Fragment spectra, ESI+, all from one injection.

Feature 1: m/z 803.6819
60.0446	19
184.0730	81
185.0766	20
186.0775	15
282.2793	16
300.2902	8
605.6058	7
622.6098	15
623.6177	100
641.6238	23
Neutral losses: C6H12O6 to 623.6177. By mass alone: 60.0446 C2H6NO+.

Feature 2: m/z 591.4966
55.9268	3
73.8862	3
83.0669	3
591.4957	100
Ion formula C35H68NaO5+; adduct and structure open. Another ion of the same compound would help confirm this.

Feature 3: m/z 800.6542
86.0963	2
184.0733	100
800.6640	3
Probably PC O-38:2, C46H90NO7P, as [M+H]+. Estimated probability 0.89.
Assigned peaks: 184.0733 = C5H15NO4P+

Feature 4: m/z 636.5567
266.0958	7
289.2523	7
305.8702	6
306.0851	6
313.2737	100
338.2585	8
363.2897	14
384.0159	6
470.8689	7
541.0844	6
Ion C39H74NO5+, likely [M+NH4]+ of C39H70O5; structure open. Class: Glycerolipids. Estimated probability 0.91.
Assigned peaks: 289.2523 = C20H33O+; 313.2737 = C19H37O3+; 363.2897 = C23H39O3+

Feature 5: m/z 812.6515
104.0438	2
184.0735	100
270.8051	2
Tentative composition C47H91NO7P+. Estimated probability 0.59.
Assigned peaks: 184.0735 = C5H15NO4P+

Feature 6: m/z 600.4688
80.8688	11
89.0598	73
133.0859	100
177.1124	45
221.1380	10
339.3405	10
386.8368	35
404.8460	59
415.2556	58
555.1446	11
[M+NH4]+ of C30H62O10; probably Polidocanol, CCCCCCCCCCCCOCCOCCOCCOCCOCCOCCOCCOCCOCCO or a near isomer. Class: Organooxygen compounds. Estimated probability 0.86.
Assigned peaks: 89.0598 = C4H9O2+; 133.0859 = C6H13O3+; 177.1124 = C8H17O4+; 221.1380 = C10H21O5+; 415.2556 = C18H39O10+
Possible structures for C30H62O10 [M+NH4]+ (probability): Polidocanol, CCCCCCCCCCCCOCCOCCOCCOCCOCCOCCOCCOCCOCCO: 0.86; none of these: 0.14

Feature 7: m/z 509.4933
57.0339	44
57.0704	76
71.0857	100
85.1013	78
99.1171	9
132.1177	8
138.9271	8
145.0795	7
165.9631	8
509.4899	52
Tentative formulas, best first: C33H65O3+ (score 0.90, explains 73%). The first would be C33H64O3 as [M+H]+. If C33H65O3+: peaks explained: 99.1171 C7H15+, 85.1013 C6H13+, 71.0857 C5H11+, 57.0704 C4H9+, 57.0339 C3H5O+.

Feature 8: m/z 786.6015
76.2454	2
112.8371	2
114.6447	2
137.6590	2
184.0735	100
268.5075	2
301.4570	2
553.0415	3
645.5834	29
Tentative composition C44H85NO8P+. Class: Glycerophospholipids. Estimated probability 0.87.
Assigned peaks: 184.0735 = C5H15NO4P+; 645.5834 = C42H77O4+

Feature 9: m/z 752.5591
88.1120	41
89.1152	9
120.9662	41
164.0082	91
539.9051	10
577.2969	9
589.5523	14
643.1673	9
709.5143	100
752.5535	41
Tentative composition C41H80NNaO7P+. Class: Glycerophospholipids. Estimated probability 0.68.
Assigned peaks: 88.1120 = C5H14N+; 164.0082 = C2H8NNaO4P+; 589.5523 = C37H74NaO3+; 709.5143 = C39H75NaO7P+; 752.5535 = precursor

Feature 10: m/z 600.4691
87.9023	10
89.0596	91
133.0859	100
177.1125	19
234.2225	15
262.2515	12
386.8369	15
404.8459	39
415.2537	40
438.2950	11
[M+NH4]+ of C30H62O10; a weak lead is Polidocanol, CCCCCCCCCCCCOCCOCCOCCOCCOCCOCCOCCOCCOCCO or something close to it. Class: Organooxygen compounds. Estimated probability 0.69.
Assigned peaks: 89.0596 = C4H9O2+; 133.0859 = C6H13O3+; 177.1125 = C8H17O4+; 234.2225 = C16H28N+; 415.2537 = C18H39O10+
Possible structures for C30H62O10 [M+NH4]+ (probability): Polidocanol, CCCCCCCCCCCCOCCOCCOCCOCCOCCOCCOCCOCCOCCO: 0.69; none of these: 0.31

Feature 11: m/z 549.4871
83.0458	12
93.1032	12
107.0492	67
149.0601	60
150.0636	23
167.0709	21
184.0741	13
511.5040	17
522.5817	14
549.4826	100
By mass alone: 167.0709 C9H11O3+, 107.0492 C7H7O+.

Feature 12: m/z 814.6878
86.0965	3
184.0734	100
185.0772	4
[M+H]+ of SM 42:2;O2, C47H93N2O6P. What was isolated is the M+1 isotope of that ion. Estimated probability 0.93.

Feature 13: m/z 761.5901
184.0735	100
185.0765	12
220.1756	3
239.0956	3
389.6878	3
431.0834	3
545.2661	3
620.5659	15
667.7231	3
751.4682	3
Ion formula C42H83NO8P+; adduct and structure open. Class: Glycerophospholipids. What was isolated is the M+1 isotope of that ion. Estimated probability 0.98.

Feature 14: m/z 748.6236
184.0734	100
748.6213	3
Probably PC O-34:0, C42H86NO7P, as [M+H]+. Estimated probability 0.84.
Assigned peaks: 184.0734 = C5H15NO4P+; 748.6213 = precursor

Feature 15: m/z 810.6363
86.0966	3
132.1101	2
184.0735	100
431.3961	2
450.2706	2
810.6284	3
Tentative composition C45H90NNaO7P+. Another ion of the same compound would help confirm this. Estimated probability 0.76.

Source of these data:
Sample origin: Homo sapiens
Instrument: Thermo Q Exactive Orbitrap
Preparation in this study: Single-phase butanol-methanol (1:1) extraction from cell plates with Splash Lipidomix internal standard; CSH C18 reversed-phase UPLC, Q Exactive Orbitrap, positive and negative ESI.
Sample metadata: strain: LNCaP AI; method: positive polarity, reversed-phase C18; material: LNCaP AI cells; extract: butanol-methanol (1:1); chromatography: Reversed phase; Acquity CSH C18 (100 x 2.1mm, 1.7um)
Dataset: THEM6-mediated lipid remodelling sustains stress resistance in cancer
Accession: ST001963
